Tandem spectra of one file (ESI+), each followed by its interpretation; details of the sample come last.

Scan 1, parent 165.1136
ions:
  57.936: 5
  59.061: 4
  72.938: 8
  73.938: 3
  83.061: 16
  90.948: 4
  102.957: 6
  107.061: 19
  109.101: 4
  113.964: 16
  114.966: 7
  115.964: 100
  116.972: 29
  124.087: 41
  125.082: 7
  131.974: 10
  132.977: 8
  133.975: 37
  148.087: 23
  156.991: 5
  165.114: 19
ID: Tentative composition C8H13N4+. Some main peaks are unassigned, so the spectrum may be mixed. Retention 7.6 min.

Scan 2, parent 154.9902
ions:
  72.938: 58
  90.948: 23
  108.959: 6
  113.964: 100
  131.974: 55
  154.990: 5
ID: Likely inorganic or metal-containing ion. Retention 7.7 min.

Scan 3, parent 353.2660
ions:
  50.008: 3
  57.071: 4  # C4H9+
  67.055: 8  # C5H7+
  69.071: 9  # C5H9+
  80.948: 5
  81.071: 18  # C6H9+
  83.086: 5  # C6H11+
  95.017: 8
  95.086: 15  # C7H11+
  97.102: 6  # C7H13+
  107.086: 7  # C8H11+
  109.102: 10  # C8H13+
  123.117: 5  # C9H15+
  133.101: 6  # C10H13+
  154.101: 5
  230.140: 5
  245.226: 7
  263.236: 6  # C16H32NaO+ loss of C3H6O3
  280.262: 7
  293.244: 5  # C17H34NaO2+ loss of C2H4O2
  353.266: 100  # C19H38NaO4+ (precursor)
ID: Tentative composition C19H38NaO4+. Retention 7.7 min.

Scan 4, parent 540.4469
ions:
  79.907: 6
  89.060: 100
  133.086: 48
  177.113: 7
  327.202: 30  # C14H31O8+
  431.899: 8
ID: Tentatively CCCCCCCCCCCCCCOCCOCCOCCOCCOCCOCCOCCO or a related isomer (C28H58O8, [M+NH4]+). Likely class: Organooxygen compounds. Retention 7.7 min.
Candidates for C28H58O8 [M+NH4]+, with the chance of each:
- CCCCCCCCCCCCCCOCCOCCOCCOCCOCCOCCOCCO 0.60
- other 0.40

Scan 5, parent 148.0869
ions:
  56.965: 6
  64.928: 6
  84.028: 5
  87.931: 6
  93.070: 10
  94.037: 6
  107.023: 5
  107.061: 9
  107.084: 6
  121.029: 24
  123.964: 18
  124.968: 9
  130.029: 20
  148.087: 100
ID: Tentative composition C8H10N3+. Retention 7.8 min.

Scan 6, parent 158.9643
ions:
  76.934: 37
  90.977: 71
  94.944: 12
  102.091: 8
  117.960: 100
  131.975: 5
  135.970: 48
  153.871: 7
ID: Likely inorganic or metal-containing ion. Retention 7.8 min.

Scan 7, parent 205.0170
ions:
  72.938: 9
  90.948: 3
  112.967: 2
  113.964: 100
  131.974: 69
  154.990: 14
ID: Likely inorganic or metal-containing ion. Retention 7.8 min.

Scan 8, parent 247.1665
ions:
  124.087: 100  # C6H10N3+
  177.969: 4
ID: The ion is C12H19N6+. A better scan would help confirm this. Retention 7.8 min.

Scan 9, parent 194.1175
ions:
  58.066: 19  # C3H8N+
  59.074: 2
  95.049: 2  # C6H7O+ loss of C5H9NO
  107.049: 4  # C7H7O+ loss of C4H9NO
  111.968: 7
  112.967: 4
  129.978: 3
  130.977: 3
  134.854: 2
  135.044: 58  # C8H7O2+ loss of C3H9N
  136.048: 3
  138.065: 2
  148.044: 2
  156.170: 2
  194.117: 100  # C11H16NO2+ (precursor)
ID: Tentatively (4-carboxyphenyl)methyl-trimethylazanium, C[N+](C)(C)Cc1ccc(C(=O)O)cc1 (C11H16NO2, [M]+). Retention 7.9 min.
Candidates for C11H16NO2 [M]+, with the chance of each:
- (4-carboxyphenyl)methyl-trimethylazanium, C[N+](C)(C)Cc1ccc(C(=O)O)cc1 0.57
- (3-carboxyphenyl)methyl-trimethylazanium, C[N+](C)(C)Cc1cccc(C(=O)O)c1 0.06
- other 0.37

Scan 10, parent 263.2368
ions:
  57.071: 13  # C4H9+
  67.055: 33  # C5H7+
  69.071: 7  # C5H9+
  71.086: 11  # C5H11+
  79.055: 8  # C6H7+
  81.071: 55  # C6H9+
  83.086: 12  # C6H11+
  91.054: 12  # C7H7+
  93.070: 20  # C7H9+
  95.086: 55  # C7H11+
  107.086: 16  # C8H11+
  109.101: 25  # C8H13+
  119.086: 15  # C9H11+
  121.101: 18  # C9H13+
  123.117: 14  # C9H15+
  133.101: 18  # C10H13+
  135.117: 13  # C10H15+
  137.132: 8  # C10H17+
  147.117: 15  # C11H15+
  149.132: 12  # C11H17+
  161.132: 18  # C12H17+
  163.148: 11  # C12H19+
  167.802: 6
  167.836: 7
  175.147: 18  # C13H19+ loss of C5H12O
  189.163: 10  # C14H21+ loss of C4H10O
  245.227: 58  # C18H29+ loss of H2O
  263.237: 100  # C18H31O+ (precursor)
ID: The ion is C18H31O+. Likely class: Fatty Acyls. Retention 7.9 min.

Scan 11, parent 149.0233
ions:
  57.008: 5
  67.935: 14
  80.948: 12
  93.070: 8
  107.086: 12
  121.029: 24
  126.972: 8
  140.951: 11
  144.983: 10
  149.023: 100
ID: The ion is C8H5O3+. A better scan would help confirm this. Retention 8.0 min.

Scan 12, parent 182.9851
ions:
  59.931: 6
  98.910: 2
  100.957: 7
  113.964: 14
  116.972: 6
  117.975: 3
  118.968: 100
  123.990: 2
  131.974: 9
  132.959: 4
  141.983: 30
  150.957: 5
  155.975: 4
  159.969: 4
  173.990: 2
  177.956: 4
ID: Likely inorganic or metal-containing ion. Retention 8.0 min.

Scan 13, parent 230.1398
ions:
  59.060: 3  # C2H7N2+
  62.061: 4
  75.995: 3
  108.925: 3
  124.087: 8  # C6H10N3+
  124.913: 3
  148.087: 11  # C8H10N3+ loss of C4H6N2
  177.215: 3
  230.140: 100  # C12H16N5+ (precursor)
ID: The ion is C12H16N5+. A better scan would help confirm this. Retention 8.1 min.

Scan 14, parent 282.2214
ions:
  66.063: 5
  71.086: 8  # C5H11+
  95.086: 7  # C7H11+
  97.021: 6
  134.097: 13  # C9H12N+
  268.997: 6
  273.935: 5
  282.221: 100  # C20H28N+ (precursor)
ID: C20H28N+; most likely C20H27N as [M+H]+. No structure assigned. Retention 8.1 min.
Candidates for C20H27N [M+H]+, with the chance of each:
- DBDPA, CC(C)(C)c1ccc(Nc2ccc(C(C)(C)C)cc2)cc1 0.43
- other 0.57

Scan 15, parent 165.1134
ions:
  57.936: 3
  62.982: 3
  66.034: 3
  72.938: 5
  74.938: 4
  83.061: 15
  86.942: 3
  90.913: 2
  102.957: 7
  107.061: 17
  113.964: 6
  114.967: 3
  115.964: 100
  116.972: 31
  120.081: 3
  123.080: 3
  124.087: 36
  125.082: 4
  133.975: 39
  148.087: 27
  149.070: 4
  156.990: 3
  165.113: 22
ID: Tentative composition C8H13N4+. Some main peaks are unassigned, so the spectrum may be mixed. Retention 8.1 min.

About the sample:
Species: Rattus norvegicus
Instrument: Q Exactive
Time: time point 4
Method: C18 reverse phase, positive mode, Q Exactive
Material: blood plasma
Sleep: sleep deprivation
Strain: Sprague Dawley
Latitude and longitude as deposited: 42.06 N, 87.67 W
Treatment: prebiotic diet (GOS and polydextrose)
Extract: methanol-water methanol-water (4:1)
Title: ONR Primary - Stool and Plasma
